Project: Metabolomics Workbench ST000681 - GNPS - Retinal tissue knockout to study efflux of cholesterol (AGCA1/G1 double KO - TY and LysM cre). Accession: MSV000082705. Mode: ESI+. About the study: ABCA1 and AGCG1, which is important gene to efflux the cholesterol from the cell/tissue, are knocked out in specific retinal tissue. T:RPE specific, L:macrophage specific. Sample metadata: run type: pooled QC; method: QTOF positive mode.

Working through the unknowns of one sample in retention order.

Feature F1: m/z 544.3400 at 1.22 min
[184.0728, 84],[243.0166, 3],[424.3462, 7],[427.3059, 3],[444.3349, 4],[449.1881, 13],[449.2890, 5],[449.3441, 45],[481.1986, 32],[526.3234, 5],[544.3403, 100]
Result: Probably LPC 20:4, C28H50NO7P, as [M+H]+.

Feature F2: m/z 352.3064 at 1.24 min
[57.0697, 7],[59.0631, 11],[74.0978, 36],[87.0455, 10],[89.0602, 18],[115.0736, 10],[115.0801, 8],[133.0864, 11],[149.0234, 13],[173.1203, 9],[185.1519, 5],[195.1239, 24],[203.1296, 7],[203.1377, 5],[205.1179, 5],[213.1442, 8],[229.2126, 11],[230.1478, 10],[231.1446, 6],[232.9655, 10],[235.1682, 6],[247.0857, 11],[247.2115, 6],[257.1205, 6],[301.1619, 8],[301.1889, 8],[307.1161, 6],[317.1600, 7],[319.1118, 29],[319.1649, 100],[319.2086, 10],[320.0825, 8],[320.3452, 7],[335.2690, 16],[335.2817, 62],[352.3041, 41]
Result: Best ion formula, uncertain: C18H42NO5+. The call may need more than this one scan.

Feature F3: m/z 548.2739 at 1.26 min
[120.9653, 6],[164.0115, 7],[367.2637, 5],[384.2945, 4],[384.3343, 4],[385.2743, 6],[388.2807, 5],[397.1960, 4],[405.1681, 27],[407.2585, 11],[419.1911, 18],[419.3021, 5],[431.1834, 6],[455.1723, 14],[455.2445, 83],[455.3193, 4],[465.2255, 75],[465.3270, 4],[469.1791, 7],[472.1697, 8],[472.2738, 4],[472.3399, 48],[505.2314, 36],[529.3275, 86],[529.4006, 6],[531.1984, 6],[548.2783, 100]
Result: Best ion formula, uncertain: C27H44NNaO7P+. Another ion of the same compound would help confirm this.

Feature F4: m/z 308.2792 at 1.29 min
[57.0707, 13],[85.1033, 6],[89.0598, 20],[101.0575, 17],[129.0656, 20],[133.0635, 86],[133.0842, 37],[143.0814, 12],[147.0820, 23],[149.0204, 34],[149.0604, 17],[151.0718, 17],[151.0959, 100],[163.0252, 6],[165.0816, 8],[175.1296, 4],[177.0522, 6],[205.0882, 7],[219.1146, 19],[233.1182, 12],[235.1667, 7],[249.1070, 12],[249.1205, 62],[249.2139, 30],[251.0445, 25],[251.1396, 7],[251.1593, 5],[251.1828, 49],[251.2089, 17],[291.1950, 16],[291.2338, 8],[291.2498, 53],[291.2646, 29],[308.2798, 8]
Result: Best ion formula, uncertain: C16H38NO4+. Some main peaks are unassigned, so the spectrum may be mixed.

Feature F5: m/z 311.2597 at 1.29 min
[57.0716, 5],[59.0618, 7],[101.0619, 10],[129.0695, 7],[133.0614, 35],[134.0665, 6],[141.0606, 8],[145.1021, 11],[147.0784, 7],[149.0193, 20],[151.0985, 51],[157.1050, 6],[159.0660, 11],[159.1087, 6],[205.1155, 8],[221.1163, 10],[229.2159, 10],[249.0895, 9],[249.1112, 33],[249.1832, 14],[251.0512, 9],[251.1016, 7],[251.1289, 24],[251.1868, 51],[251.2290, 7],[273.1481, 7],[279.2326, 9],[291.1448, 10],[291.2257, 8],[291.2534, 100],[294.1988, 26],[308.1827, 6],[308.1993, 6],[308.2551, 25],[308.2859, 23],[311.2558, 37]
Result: Mass differences fit HF to 291.2534.

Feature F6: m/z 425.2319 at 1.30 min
[133.0638, 100] C9H9O+,[135.0802, 8] C9H11O+,[141.0885, 6],[149.0219, 28],[151.0733, 8],[167.0350, 4],[231.1015, 5] C14H15O3+ (loss of C12H18O2),[233.1154, 7] C14H17O3+ (loss of C12H16O2),[249.1112, 61] C14H17O4+ (loss of C12H16O),[249.1622, 9] C19H21+ (loss of C7H12O5),[271.1518, 8],[271.1675, 6] C18H23O2+ (loss of C8H10O3),[279.1759, 9] C20H23O+ (loss of C6H10O4),[279.2337, 5],[291.1608, 9],[291.2531, 9],[297.2360, 5],[314.2000, 5],[314.2164, 13],[383.2915, 8],[391.2762, 13],[400.2406, 9],[400.2634, 7],[400.3028, 12],[400.3393, 17],[400.3837, 7]
Result: Best ion formula, uncertain: C26H33O5+. (p = 0.57)

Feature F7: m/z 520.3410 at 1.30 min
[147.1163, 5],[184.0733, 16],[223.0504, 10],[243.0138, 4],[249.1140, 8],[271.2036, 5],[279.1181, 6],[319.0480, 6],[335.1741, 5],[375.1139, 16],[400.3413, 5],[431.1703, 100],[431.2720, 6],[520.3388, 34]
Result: Best ion formula, uncertain: C26H51NO7P+. This scan alone may not settle the call. Some main peaks are unassigned, so the spectrum may be mixed.

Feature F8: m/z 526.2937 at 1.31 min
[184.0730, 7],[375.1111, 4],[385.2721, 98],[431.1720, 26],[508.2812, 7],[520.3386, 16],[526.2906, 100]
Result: The ion is C27H45NO7P+.

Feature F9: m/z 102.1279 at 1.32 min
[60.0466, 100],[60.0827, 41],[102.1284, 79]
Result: Best ion formula, uncertain: C6H16N+. Some main peaks are unassigned, so the spectrum may be mixed.

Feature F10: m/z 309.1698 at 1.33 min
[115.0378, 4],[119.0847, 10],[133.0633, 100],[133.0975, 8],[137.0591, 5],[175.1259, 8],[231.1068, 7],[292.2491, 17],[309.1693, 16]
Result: Best ion formula, uncertain: C17H25O5+. This scan alone may not settle the call. Some main peaks are unassigned, so the spectrum may be mixed.

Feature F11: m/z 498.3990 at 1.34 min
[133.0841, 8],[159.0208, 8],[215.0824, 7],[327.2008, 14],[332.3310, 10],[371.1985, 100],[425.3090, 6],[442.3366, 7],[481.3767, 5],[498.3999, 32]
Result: Best ion formula, uncertain: C25H56NO8+. The call may need more than this one scan. Some main peaks are unassigned, so the spectrum may be mixed.

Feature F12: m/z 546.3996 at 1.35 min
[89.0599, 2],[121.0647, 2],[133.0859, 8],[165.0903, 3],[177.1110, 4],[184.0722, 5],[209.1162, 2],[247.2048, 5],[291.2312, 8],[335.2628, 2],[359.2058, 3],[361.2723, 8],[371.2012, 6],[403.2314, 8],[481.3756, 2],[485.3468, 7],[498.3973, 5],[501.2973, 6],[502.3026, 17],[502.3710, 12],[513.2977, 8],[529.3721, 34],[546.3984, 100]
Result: Mass differences fit NH3 to 529.3721, CH4S to 498.3973. By mass alone: 89.0599 C4H9O2+.

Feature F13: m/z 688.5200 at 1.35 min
[89.0596, 1] C4H9O2+,[133.0851, 7] C6H13O3+,[177.1111, 4] C8H17O4+,[221.1367, 1] C10H21O5+,[291.2321, 2] C19H31O2+,[503.3065, 17] C22H47O12+ (loss of C12H27N),[529.3719, 2],[546.3956, 7],[573.3989, 8],[590.4261, 26] C31H60NO9+ (loss of C3H14O3),[605.3209, 18],[671.4951, 2] C34H71O12+ (loss of NH3),[688.5201, 100] precursor
Result: Best ion formula, uncertain: C34H74NO12+. Class: Organooxygen compounds. This scan alone may not settle the call. (p = 0.71)

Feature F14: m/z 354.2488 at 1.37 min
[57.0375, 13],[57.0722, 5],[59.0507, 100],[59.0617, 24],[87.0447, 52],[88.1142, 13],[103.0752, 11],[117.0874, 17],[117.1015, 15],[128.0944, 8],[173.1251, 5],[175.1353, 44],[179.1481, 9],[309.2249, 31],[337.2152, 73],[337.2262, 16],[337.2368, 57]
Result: By mass alone: 117.1015 C5H13N2O+, 87.0447 C4H7O2+.

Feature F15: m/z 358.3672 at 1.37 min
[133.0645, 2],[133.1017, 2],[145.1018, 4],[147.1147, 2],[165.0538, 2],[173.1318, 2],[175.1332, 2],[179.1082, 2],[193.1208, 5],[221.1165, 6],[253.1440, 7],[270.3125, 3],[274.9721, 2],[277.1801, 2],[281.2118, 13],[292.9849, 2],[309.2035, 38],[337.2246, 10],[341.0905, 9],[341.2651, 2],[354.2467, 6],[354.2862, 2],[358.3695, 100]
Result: By mass alone: 145.1018 C11H13+, 133.1017 C10H13+.

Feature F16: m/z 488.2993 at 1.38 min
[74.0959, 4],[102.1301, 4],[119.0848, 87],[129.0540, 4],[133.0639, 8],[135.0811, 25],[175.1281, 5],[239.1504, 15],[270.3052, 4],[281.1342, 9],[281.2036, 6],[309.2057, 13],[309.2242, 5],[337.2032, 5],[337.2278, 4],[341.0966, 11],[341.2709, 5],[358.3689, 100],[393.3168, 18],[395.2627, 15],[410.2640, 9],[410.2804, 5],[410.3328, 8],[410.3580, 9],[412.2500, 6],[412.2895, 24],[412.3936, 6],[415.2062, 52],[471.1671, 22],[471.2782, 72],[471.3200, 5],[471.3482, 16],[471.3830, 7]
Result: By mass alone: 135.0811 C9H11O+, 119.0848 C9H11+.
